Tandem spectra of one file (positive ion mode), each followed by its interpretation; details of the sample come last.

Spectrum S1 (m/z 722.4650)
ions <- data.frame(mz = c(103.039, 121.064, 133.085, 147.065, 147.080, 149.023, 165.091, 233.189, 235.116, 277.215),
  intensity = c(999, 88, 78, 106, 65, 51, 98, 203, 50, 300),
  label = c("C4H7O3+", "C8H9O+", "C6H13O3+", "C6H11O4+", "C10H11O+", "C8H5O3+", "C10H13O2+", "C16H25O+", "C10H19O6+", "C18H29O2+"))
Call: [M+NH4]+ of C36H64O13; a weak lead is CCCCCCCCc1ccc(OCCOCCOCCOCCOCCOCCOCCOCCOCCOCCOCC(=O)O)cc1 or something close to it. Retention 876 s.
Chance of each structure for C36H64O13 [M+NH4]+: CC(C)(C)CC(C)(C)c1ccc(OCCOCCOCCOCCOCCOCCOCCOCCOCCOCCOCC(=O)O)cc1, p=0.30 | CCCCCCCCc1ccc(OCCOCCOCCOCCOCCOCCOCCOCCOCCOCCOCC(=O)O)cc1, p=0.14 | other, p=0.56

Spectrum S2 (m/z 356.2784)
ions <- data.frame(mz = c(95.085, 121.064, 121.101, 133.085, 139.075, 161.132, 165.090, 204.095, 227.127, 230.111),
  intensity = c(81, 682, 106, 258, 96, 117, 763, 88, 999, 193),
  label = c("C7H11+", "C8H9O+", "C9H13+", NA, "C8H11O2+", "C12H17+ (loss of C8H21NO4)", "C10H13O2+ (loss of C10H25NO2)", NA, "C12H19O4+ (loss of C8H19N)", NA))
Call: [M+NH4]+ of C20H34O4; a weak lead is CC(C)(C)CC(C)(C)c1ccc(OCCOCCOCCO)cc1 or something close to it. Retention 885 s.
Chance of each structure for C20H34O4 [M+NH4]+: CC(C)(C)CC(C)(C)c1ccc(OCCOCCOCCO)cc1, p=0.45 | CCCCCC(C)(C)c1ccc(OCCOCCOCCO)cc1, p=0.06 | other, p=0.49

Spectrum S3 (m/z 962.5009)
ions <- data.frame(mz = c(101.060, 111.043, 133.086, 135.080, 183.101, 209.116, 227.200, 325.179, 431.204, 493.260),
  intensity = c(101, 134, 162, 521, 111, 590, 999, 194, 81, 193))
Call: By mass alone: 135.080 C9H11O+, 133.086 C6H13O3+, 101.060 C5H9O2+. Possible markers: 133.086 (polyethylene glycol unit). No confident formula. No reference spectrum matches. Retention 884 s.

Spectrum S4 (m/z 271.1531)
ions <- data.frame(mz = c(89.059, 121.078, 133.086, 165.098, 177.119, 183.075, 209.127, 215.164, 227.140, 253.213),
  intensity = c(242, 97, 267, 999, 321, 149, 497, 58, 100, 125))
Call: Ion formula C14H23O5+; adduct and structure open. A better scan would help confirm this. Much of the strong signal is not assigned to this ion. Retention 881 s.

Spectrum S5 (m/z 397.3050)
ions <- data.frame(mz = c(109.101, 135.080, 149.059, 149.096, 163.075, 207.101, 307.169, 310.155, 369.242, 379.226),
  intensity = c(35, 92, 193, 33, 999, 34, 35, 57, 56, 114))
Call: By mass alone: 135.080 C9H11O+. Formula candidates: C22H41N2O4+ 0.33. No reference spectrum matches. Retention 890 s.

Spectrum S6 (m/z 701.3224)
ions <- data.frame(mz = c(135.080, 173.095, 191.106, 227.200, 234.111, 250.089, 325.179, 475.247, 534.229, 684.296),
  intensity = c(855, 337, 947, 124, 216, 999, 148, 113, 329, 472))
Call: Losses from the precursor: NH3 to 684.296. By mass alone: 135.080 C9H11O+. No confident formula. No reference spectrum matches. Retention 879 s.

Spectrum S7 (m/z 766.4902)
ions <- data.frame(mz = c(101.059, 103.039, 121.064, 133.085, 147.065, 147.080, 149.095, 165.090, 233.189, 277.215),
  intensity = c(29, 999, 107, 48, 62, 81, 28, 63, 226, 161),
  label = c(NA, "C4H7O3+", "C8H9O+", "C6H13O3+", "C6H11O4+", "C10H11O+", NA, "C10H13O2+", "C16H25O+", "C18H29O2+"))
Call: [M+NH4]+ of C38H68O14; a weak lead is CCCCCCCCc1ccc(OCCOCCOCCOCCOCCOCCOCCOCCOCCOCCOCCOCC(=O)O)cc1 or something close to it. Retention 862 s.
Chance of each structure for C38H68O14 [M+NH4]+: CCCCCCCCc1ccc(OCCOCCOCCOCCOCCOCCOCCOCCOCCOCCOCCOCC(=O)O)cc1, p=0.20 | CC(C)(C)CC(C)(C)c1ccc(OCCOCCOCCOCCOCCOCCOCCOCCOCCOCCOCCOCC(=O)O)cc1 (in silico), p=0.13 | other, p=0.67

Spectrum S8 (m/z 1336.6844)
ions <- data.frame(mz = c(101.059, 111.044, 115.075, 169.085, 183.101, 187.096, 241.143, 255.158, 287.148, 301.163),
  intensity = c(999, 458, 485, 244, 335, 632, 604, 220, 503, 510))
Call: By mass alone: 115.075 C6H11O2+, 111.044 C6H7O2+, 101.059 C5H9O2+. No confident formula. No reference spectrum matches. Retention 891 s.

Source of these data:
Organism: Homo sapiens
Instrument: LTQ Orbitrap Velos
Study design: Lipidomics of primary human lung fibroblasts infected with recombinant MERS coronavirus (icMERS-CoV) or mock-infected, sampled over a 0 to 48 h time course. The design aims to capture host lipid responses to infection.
Time: 0 h
Material: primary lung fibroblasts
Treatment: icMERS-CoV infection
Method: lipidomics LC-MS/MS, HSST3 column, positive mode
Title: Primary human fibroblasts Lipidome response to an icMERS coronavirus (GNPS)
